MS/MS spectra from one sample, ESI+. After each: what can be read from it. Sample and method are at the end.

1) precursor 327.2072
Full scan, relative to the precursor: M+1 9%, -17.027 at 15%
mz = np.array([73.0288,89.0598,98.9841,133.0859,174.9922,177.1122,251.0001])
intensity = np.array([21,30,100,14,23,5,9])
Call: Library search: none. Formula: undetermined. Low-mass fragments fit 89.0598 C4H9O2+, 73.0288 C3H5O2+. Possible markers: 89.0598 (polyethylene glycol unit). Observed at 8.1 min. CE 30.

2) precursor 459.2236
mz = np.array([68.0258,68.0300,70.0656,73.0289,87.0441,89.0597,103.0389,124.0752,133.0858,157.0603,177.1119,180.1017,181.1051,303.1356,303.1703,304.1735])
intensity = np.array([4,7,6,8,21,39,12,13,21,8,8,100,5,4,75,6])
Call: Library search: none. Candidate ion formulas, none certain: C23H31N4O6+, score 0.60. If right, neutral C23H30N4O6, [M+H]+. If C23H31N4O6+: assigned ions: 303.1703 C17H23N2O3+, 180.1017 C10H14NO2+, 157.0603 C6H9N2O3+, 124.0752 C7H10NO+, 103.0389 C4H7O3+, 87.0441 C4H7O2+, 73.0289 C3H5O2+, 70.0656 C4H8N+. The spectrum may be mixed. Observed at 8.2 min. CE 30.

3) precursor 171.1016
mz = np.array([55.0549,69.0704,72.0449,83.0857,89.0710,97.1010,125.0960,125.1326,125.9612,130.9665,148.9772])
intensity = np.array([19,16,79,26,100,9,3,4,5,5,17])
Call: Composition C9H15O3+; not identified further. Much of the strong signal is not assigned to this ion. The spectrum may be mixed. Observed at 8.3 min. CE 30.

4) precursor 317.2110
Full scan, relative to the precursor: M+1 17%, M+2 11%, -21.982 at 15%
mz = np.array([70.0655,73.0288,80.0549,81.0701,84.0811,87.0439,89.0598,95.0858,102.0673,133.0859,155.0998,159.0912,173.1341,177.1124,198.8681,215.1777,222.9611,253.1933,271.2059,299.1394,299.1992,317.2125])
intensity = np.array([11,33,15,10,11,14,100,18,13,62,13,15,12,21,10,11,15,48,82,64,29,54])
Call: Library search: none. Formula: undetermined. Mass differences fit CH2O2 to 271.2059. Low-mass fragments fit 95.0858 C7H11+, 89.0598 C4H9O2+, 87.0439 C4H7O2+, 84.0811 C5H10N+, 81.0701 C6H9+, 73.0288 C3H5O2+, 70.0655 C4H8N+. Possible markers: 89.0598 (polyethylene glycol unit). Observed at 8.4 min. CE 30.

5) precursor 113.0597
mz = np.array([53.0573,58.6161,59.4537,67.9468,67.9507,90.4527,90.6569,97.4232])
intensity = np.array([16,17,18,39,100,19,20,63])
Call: C6H9O2+; most likely C6H8O2 as [M+H]+. No structure assigned. Much of the strong signal is not assigned to this ion. The spectrum may be mixed. Observed at 8.5 min. CE 30.

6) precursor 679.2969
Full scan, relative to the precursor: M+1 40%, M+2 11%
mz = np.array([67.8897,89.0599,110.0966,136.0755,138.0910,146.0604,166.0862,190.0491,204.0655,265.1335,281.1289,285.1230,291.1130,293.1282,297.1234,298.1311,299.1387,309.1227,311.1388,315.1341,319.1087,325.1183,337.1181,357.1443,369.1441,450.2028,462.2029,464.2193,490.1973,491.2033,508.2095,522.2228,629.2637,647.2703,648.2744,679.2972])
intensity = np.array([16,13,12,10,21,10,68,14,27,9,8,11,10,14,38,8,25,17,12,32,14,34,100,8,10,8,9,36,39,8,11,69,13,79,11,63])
annotation = ["","","C7H12N+","C8H10NO+","C8H12NO+","C9H8NO+","C9H12NO2+","C10H8NO3+","C11H10NO3+","C17H17N2O+","C17H17N2O2+","C16H17N2O3+","C18H15N2O2+","C18H17N2O2+","C17H17N2O3+","","C17H19N2O3+","C18H17N2O3+","C18H19N2O3+","C17H19N2O4+","","C18H17N2O4+","C19H17N2O4+","C19H21N2O5+","C20H21N2O5+","C25H28N3O5+","C26H28N3O5+","","C27H28N3O6+","","","C28H32N3O7+","","C34H39N4O9+","","precursor"]
Call: Tentatively Hv-NCC-1, COC(=O)C1C(=O)c2c([nH]c(Cc3[nH]c(C=O)c(C)c3CCO)c2C)C1c1[nH]c(CC2NC(=O)C(C(O)CO)=C2C)c(C)c1CCC(=O)O (C35H42N4O10, [M+H]+). Observed at 8.7 min. CE 30.
Structure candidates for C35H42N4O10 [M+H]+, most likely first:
  Hv-NCC-1, COC(=O)C1C(=O)c2c([nH]c(Cc3[nH]c(C=O)c(C)c3CCO)c2C)C1c1[nH]c(CC2NC(=O)C(C(O)CO)=C2C)c(C)c1CCC(=O)O: 0.57
  something else: 0.43

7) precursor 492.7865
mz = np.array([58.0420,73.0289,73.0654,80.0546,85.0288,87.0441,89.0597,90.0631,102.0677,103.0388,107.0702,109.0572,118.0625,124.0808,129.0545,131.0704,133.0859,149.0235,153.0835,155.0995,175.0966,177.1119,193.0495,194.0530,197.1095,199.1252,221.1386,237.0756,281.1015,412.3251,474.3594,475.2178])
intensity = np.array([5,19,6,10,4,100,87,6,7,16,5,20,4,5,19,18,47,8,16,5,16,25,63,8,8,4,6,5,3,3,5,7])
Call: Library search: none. Formula: undetermined. Low-mass fragments fit 131.0704 C6H11O3+, 129.0545 C6H9O3+, 103.0388 C4H7O3+, 89.0597 C4H9O2+, 87.0441 C4H7O2+, 73.0654 C4H9O+, 73.0289 C3H5O2+. Possible markers: 89.0597 (polyethylene glycol unit). The spectrum may be mixed. Observed at 8.7 min. CE 30.

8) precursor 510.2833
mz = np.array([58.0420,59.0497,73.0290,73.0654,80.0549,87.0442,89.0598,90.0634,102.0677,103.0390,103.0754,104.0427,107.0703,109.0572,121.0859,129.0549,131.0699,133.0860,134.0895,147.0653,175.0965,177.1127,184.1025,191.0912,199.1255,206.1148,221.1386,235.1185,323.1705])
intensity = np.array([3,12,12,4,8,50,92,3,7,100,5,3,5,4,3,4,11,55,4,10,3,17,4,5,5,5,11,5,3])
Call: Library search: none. Candidate ion formulas, none certain: C23H45NO9P+, score 0.68; C30H40NO6+, score 0.08. If right, neutral C23H44NO9P, [M+H]+. If C23H45NO9P+: assigned ions: 235.1185 C10H19O6+, 221.1386 C10H21O5+, 191.0912 C8H15O5+, 177.1127 C8H17O4+, 147.0653 C6H11O4+, 131.0699 C6H11O3+, 107.0703 C4H11O3+, 103.0754 C5H11O2+, 103.0390 C4H7O3+, 89.0598 C4H9O2+, 87.0442 C4H7O2+, 73.0290 C3H5O2+, 59.0497 C3H7O+. The spectrum may be mixed. Observed at 8.8 min. CE 30.

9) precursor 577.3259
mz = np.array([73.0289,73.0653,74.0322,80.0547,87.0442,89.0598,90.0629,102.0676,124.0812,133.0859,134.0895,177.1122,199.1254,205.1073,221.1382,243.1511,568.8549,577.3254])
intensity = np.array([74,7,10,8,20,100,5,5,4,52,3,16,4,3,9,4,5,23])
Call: C24H50NO14+; most likely C24H46O14 as [M+NH4]+. No structure assigned. What was isolated is the M+1 isotope of that ion. The spectrum may be mixed. Observed at 8.9 min. CE 30.

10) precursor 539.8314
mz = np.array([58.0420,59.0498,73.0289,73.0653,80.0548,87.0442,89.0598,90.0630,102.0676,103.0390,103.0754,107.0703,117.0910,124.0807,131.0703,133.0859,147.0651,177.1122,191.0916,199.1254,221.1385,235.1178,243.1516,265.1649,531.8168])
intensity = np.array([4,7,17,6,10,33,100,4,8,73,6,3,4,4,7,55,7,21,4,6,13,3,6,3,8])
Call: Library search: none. Formula: undetermined. Low-mass fragments fit 131.0703 C6H11O3+, 103.0754 C5H11O2+, 103.0390 C4H7O3+, 89.0598 C4H9O2+, 87.0442 C4H7O2+, 73.0653 C4H9O+, 73.0289 C3H5O2+, 59.0498 C3H7O+. Possible markers: 89.0598 (polyethylene glycol unit). The spectrum may be mixed. Observed at 8.9 min. CE 30.

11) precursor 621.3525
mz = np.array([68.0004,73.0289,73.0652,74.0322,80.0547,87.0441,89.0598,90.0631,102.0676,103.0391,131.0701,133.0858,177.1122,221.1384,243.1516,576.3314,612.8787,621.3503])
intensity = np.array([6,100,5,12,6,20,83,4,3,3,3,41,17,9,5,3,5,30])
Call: C26H54NO15+; most likely C26H50O15 as [M+NH4]+. No structure assigned. Likely class: Carboxylic acids and derivatives. What was isolated is the M+1 isotope of that ion. The spectrum may be mixed. Observed at 9.1 min. CE 30.

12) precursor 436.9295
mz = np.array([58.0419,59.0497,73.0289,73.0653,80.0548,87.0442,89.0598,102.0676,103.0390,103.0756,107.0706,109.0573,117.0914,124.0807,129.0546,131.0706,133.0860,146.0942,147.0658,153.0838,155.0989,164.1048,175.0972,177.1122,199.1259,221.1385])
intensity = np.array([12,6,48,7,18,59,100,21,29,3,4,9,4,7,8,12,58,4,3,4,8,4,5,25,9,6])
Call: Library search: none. Formula: undetermined. Low-mass fragments fit 131.0706 C6H11O3+, 129.0546 C6H9O3+, 103.0390 C4H7O3+, 89.0598 C4H9O2+, 87.0442 C4H7O2+, 73.0653 C4H9O+, 73.0289 C3H5O2+, 59.0497 C3H7O+. Possible markers: 89.0598 (polyethylene glycol unit). The spectrum may be mixed. Observed at 9.4 min. CE 30.

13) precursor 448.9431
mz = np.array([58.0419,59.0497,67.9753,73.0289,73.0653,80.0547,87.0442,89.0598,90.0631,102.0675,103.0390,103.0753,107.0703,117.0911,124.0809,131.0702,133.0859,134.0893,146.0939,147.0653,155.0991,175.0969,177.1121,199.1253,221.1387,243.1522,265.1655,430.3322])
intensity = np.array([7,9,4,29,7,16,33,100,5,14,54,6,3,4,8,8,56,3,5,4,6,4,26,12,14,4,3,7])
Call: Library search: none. Formula: undetermined. Low-mass fragments fit 131.0702 C6H11O3+, 103.0753 C5H11O2+, 103.0390 C4H7O3+, 89.0598 C4H9O2+, 87.0442 C4H7O2+, 73.0653 C4H9O+, 73.0289 C3H5O2+, 59.0497 C3H7O+. Possible markers: 89.0598 (polyethylene glycol unit). The spectrum may be mixed. Observed at 9.5 min. CE 30.

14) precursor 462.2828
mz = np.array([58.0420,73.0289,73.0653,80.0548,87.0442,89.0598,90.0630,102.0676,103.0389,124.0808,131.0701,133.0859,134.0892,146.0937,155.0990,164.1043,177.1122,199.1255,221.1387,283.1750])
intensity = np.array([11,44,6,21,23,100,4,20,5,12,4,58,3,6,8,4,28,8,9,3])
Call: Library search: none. Formula: undetermined. Low-mass fragments fit 103.0389 C4H7O3+, 89.0598 C4H9O2+, 87.0442 C4H7O2+, 73.0653 C4H9O+, 73.0289 C3H5O2+. Possible markers: 89.0598 (polyethylene glycol unit). The spectrum may be mixed. Observed at 9.5 min. CE 30.

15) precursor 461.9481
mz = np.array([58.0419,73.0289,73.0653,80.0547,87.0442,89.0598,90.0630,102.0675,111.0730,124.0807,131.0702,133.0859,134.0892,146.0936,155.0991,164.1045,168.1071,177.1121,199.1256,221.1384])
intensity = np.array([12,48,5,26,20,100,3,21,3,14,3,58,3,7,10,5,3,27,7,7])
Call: Likely multiply charged ion. Another ion of the same compound would help confirm this. The spectrum may be mixed. Observed at 9.5 min. CE 30.

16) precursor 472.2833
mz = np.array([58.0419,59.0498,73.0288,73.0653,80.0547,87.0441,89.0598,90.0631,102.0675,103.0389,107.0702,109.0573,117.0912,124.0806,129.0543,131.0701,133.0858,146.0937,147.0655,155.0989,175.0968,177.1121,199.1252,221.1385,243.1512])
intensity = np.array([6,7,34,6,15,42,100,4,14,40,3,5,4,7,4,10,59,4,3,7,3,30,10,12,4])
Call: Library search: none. Candidate ion formulas, none certain: C24H43NO6P+, score 0.20. Low-mass fragments fit 131.0701 C6H11O3+, 103.0389 C4H7O3+, 89.0598 C4H9O2+, 87.0441 C4H7O2+, 73.0653 C4H9O+, 73.0288 C3H5O2+, 59.0498 C3H7O+. Possible markers: 89.0598 (polyethylene glycol unit). The spectrum may be mixed. Observed at 9.6 min. CE 30.

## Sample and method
Instrument: Thermo Scientific Q Exactive Plus
Accession: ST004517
